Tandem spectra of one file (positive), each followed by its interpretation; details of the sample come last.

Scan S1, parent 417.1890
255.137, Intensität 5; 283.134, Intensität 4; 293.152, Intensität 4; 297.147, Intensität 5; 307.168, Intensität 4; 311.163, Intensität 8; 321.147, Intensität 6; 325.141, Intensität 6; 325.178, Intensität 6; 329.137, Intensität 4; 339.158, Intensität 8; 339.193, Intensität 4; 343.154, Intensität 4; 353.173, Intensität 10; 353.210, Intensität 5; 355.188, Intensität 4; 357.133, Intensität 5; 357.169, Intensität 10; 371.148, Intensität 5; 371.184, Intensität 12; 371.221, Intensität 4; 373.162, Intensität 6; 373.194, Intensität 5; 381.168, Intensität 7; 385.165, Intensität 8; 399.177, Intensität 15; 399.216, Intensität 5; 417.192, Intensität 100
Losses from the precursor: H2O to 399.177, 2 H2O to 381.168, CH2O2 to 371.184, CH2O2 + H2O to 353.173. RT 6.6 min.

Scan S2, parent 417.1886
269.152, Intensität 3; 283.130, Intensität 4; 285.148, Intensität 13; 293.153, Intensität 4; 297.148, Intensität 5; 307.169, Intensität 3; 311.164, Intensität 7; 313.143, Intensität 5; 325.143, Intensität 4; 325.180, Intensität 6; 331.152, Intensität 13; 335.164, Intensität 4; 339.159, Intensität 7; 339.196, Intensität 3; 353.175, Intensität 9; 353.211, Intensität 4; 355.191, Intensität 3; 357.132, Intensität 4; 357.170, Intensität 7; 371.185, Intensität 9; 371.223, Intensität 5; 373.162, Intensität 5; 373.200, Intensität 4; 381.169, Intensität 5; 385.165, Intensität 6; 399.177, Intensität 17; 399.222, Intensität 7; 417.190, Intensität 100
Tentative composition C23H29O7+. This ion alone may not settle the call. RT 7.0 min.

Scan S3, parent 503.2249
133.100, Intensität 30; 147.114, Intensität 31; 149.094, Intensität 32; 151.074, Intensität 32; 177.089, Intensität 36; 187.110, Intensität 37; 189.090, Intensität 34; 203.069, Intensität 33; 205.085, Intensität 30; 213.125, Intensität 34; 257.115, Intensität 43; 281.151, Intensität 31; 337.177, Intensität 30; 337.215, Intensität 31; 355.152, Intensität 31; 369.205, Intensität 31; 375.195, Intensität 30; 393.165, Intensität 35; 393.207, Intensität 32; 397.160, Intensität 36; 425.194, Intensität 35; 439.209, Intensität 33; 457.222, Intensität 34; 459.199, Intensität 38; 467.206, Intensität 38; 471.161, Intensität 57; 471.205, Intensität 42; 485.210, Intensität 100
Tentative composition C27H35O9+. A better scan would help confirm this. RT 7.0 min.

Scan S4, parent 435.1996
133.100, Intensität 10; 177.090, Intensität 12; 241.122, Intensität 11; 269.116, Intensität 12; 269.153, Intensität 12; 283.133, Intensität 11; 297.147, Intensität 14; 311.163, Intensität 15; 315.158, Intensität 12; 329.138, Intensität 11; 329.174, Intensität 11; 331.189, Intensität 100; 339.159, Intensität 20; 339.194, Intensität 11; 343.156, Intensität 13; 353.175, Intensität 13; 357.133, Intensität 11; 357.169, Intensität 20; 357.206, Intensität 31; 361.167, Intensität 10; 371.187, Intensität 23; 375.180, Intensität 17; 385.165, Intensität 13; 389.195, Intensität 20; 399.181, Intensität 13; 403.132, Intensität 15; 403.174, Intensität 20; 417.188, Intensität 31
Losses from the precursor: H2O to 417.188. Small ions: 133.100 C10H13+. RT 7.0 min.

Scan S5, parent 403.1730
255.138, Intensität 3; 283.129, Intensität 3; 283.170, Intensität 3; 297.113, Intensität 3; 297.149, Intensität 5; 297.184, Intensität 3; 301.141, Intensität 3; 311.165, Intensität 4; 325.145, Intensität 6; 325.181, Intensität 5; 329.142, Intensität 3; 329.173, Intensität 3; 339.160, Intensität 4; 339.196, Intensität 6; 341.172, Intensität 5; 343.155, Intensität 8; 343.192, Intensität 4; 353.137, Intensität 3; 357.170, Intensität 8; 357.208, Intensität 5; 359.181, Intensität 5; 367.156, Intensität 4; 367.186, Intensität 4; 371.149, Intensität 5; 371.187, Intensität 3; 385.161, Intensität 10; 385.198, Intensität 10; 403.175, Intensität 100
Tentative composition C22H27O7+. Possibly formed in the source. RT 7.1 min.

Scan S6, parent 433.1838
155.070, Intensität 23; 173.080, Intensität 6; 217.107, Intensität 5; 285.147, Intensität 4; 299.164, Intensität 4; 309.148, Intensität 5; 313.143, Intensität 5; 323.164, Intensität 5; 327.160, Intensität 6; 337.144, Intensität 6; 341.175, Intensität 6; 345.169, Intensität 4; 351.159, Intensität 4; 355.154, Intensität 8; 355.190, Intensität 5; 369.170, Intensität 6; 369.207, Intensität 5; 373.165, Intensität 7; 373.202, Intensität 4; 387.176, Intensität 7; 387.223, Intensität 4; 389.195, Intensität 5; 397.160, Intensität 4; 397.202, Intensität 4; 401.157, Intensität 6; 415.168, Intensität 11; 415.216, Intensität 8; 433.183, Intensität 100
The ion is C23H29O8+. A better scan would help confirm this. RT 6.6 min.

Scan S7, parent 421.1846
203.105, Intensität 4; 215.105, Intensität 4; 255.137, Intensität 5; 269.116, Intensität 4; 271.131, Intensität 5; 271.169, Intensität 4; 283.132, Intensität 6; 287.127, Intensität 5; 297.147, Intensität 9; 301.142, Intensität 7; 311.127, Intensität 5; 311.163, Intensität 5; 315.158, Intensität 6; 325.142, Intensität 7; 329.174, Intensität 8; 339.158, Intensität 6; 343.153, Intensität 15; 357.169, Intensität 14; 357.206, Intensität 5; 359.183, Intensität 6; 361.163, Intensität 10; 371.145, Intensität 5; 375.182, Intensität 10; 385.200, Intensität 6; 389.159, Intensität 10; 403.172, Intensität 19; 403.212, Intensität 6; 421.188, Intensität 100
Losses from the precursor: C2H4O2 to 361.163. RT 6.5 min.

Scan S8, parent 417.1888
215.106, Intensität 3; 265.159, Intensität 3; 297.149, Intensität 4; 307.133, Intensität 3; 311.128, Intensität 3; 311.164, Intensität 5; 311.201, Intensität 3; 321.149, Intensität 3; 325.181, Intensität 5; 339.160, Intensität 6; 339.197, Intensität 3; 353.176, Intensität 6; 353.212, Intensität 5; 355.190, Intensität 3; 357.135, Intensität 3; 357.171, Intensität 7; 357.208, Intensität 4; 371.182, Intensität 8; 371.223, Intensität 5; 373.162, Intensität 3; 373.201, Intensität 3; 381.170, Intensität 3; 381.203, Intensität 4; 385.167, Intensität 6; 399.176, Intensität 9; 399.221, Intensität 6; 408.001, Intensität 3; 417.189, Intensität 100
Tentative composition C23H29O7+. A better scan would help confirm this. RT 7.2 min.

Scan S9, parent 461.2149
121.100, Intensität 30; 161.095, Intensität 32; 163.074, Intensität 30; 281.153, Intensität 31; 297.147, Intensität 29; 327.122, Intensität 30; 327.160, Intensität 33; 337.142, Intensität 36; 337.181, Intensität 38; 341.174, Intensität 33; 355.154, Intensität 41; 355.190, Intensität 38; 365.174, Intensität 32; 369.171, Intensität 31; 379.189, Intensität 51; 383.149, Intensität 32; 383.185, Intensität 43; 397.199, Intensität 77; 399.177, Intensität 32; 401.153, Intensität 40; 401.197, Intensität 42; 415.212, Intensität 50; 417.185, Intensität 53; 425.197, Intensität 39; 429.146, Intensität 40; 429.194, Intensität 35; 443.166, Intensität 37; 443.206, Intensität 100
Peaks explained: 443.206 C25H31O7+, 397.199 C24H29O5+, 379.189 C24H27O4+. The ion is C25H33O8+. RT 6.8 min.

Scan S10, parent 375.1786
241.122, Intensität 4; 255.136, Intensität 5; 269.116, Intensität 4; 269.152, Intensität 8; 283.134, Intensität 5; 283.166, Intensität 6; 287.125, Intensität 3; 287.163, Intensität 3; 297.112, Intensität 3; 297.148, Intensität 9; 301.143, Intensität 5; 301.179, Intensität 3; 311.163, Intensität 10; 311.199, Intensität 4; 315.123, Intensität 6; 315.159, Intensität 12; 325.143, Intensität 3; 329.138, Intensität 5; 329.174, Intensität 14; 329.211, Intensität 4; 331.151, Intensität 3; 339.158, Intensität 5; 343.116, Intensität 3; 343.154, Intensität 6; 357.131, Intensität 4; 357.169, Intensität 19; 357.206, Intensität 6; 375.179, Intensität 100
Assigned ions: 311.163 C20H23O3+, 297.148 C19H21O3+. Ion C21H27O6+, likely [M+H]+ of C21H26O6; structure open. RT 6.8 min.

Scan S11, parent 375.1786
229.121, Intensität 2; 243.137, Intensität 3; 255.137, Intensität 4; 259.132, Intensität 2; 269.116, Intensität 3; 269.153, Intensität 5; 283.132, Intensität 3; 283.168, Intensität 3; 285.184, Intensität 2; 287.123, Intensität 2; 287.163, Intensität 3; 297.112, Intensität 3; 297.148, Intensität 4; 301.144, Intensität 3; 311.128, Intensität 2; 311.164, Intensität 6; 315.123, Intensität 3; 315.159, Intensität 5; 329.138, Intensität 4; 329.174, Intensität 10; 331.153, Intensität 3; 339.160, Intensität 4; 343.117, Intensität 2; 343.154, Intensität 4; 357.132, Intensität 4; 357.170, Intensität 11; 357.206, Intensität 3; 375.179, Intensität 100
Fragments: 283.168 C19H23O2+, 283.132 C18H19O3+, 269.153 C18H21O2+, 255.137 C17H19O2+. Ion C21H27O6+, likely [M+H]+ of C21H26O6; structure open. RT 6.6 min.

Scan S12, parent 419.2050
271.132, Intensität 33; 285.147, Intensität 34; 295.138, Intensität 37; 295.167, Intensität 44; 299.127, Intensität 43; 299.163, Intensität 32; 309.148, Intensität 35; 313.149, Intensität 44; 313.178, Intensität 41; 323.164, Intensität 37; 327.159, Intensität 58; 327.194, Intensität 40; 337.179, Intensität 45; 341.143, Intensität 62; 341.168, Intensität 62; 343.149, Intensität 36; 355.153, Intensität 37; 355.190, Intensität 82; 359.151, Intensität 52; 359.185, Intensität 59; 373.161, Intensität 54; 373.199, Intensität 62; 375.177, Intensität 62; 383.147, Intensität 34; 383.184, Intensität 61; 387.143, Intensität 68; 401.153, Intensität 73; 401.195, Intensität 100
Assigned ions: 383.184 C23H27O5+, 375.177 C21H27O6+, 373.199 C22H29O5+. The ion is C23H31O7+. RT 6.7 min.

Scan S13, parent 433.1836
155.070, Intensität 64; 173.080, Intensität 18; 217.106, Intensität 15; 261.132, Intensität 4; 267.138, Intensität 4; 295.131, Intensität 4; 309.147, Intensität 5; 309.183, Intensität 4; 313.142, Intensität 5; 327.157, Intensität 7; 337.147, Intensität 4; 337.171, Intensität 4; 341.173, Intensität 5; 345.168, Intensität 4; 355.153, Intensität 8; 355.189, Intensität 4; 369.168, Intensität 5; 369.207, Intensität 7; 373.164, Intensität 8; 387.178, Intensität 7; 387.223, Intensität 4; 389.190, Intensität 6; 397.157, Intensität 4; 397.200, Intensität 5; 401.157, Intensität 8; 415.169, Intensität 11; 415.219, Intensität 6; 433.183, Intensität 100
Assigned ions: 173.080 C8H13O4+, 155.070 C8H11O3+. [M+H]+ of C23H28O8; a weak lead is Salvinorin A, COC(=O)C1CC(OC(C)=O)C(=O)C2C1(C)CCC1C(=O)OC(c3ccoc3)CC12C or something close to it. Confidence 0.61. RT 6.7 min.
Chance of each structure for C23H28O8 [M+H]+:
  0.23 Salvinorin A, COC(=O)C1CC(OC(C)=O)C(=O)C2C1(C)CCC1C(=O)OC(c3ccoc3)CC12C
  0.77 not listed

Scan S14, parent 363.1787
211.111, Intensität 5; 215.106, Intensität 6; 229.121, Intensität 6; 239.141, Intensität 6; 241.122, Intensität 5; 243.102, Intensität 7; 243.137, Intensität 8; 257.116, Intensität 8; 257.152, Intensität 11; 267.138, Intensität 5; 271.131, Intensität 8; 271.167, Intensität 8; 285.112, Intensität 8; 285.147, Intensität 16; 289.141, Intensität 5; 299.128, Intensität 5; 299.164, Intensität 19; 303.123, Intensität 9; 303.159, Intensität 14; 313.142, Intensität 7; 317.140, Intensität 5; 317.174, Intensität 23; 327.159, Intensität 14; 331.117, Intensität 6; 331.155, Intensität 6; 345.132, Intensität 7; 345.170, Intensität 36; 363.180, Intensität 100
Main product ions: 299.164 C19H23O3+, 285.147 C18H21O3+, 257.152 C17H21O2+, 243.137 C16H19O2+. Ion C20H27O6+, likely [M+H]+ of C20H26O6; structure open. RT 6.8 min.

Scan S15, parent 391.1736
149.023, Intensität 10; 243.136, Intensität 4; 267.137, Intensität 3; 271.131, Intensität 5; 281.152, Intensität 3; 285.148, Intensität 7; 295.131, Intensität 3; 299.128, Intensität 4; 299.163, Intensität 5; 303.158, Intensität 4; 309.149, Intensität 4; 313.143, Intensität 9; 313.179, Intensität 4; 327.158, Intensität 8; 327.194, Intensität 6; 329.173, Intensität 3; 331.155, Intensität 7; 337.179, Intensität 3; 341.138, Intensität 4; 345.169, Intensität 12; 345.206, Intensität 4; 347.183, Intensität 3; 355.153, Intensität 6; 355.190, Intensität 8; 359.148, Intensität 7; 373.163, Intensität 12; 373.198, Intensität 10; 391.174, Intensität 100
Fragments: 373.163 C21H25O6+, 327.158 C20H23O4+, 285.148 C18H21O3+, 149.023 C8H5O3+. Ion C21H27O7+, likely [M+H]+ of C21H26O7; structure open. Confidence 0.84. RT 6.6 min.

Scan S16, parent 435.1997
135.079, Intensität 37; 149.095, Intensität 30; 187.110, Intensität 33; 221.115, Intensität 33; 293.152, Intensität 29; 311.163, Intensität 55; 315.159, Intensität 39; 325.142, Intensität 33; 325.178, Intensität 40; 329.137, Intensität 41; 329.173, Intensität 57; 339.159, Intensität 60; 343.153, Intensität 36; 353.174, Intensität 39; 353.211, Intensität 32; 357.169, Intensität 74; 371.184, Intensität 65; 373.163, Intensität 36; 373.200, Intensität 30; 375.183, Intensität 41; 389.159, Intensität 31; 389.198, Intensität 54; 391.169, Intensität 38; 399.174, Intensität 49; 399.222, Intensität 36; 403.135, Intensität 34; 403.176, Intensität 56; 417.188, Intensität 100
Candidate ion formulas, none certain: C23H31O8+ (score 0.93, explains 57%). If right, neutral C23H30O8, [M+H]+. Assuming C23H31O8+: fragment formulas: 417.188 C23H29O7+, 371.184 C22H27O5+, 357.169 C21H25O5+, 329.173 C20H25O4+, 329.137 C19H21O5+, 311.163 C20H23O3+. Losses from the precursor: H2O to 417.188. RT 6.7 min.

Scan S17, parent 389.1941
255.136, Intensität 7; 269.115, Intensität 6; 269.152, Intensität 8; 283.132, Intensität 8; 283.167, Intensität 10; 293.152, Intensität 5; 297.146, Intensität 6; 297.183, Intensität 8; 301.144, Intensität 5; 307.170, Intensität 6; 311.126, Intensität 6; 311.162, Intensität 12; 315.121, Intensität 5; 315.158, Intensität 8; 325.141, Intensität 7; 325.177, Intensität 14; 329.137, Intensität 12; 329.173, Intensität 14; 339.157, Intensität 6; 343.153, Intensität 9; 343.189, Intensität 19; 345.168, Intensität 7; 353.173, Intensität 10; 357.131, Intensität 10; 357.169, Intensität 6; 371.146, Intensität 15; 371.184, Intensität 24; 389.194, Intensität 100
Fragment formulas: 371.184 C22H27O5+, 343.189 C21H27O4+, 329.173 C20H25O4+, 329.137 C19H21O5+, 325.177 C21H25O3+, 311.162 C20H23O3+. Ion C22H29O6+, likely [M+H]+ of C22H28O6; structure open. Confidence 0.85. RT 7.0 min.
Chance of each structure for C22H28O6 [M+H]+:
  0.44 Quassin, COC1=CC(C)C2CC3OC(=O)CC4C(C)=C(OC)C(=O)C(C2(C)C1=O)C34C
  0.07 COC1=CC(C)C2CC3OC(=O)C=C4C(C)C5OCOC5C(C43C)C2(C)C1=O
  0.49 not listed

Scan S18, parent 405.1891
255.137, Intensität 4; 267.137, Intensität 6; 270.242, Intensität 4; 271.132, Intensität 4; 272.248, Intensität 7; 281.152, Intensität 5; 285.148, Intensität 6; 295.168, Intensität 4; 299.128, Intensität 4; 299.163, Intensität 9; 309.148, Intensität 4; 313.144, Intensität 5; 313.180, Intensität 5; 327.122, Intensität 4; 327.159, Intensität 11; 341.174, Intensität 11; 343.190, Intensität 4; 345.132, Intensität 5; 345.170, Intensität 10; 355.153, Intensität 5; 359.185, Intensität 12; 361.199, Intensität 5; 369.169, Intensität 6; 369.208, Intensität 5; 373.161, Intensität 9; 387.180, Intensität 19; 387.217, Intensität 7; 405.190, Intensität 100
Ion C22H29O7+, likely [M+H]+ of C22H28O7; structure open. RT 7.2 min.

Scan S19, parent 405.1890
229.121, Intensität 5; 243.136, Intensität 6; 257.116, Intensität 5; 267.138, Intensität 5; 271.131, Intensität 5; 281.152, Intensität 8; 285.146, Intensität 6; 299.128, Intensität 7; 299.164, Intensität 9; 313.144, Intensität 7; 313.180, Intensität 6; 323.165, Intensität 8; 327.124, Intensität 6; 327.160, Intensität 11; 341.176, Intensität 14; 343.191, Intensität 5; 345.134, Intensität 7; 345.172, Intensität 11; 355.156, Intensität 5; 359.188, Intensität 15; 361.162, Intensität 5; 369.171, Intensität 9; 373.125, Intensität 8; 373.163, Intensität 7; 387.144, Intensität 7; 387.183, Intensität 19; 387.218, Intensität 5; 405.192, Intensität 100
Losses from the precursor: CH4O to 373.163, C6H10O5 to 243.136. RT 6.7 min.

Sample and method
Source given for the study: environmental samples
MS platform: Q Exactive
Material: deep seawater dissolved organic matter
Setting: California Current Ecosystem, deep water (>500 m)
Dataset: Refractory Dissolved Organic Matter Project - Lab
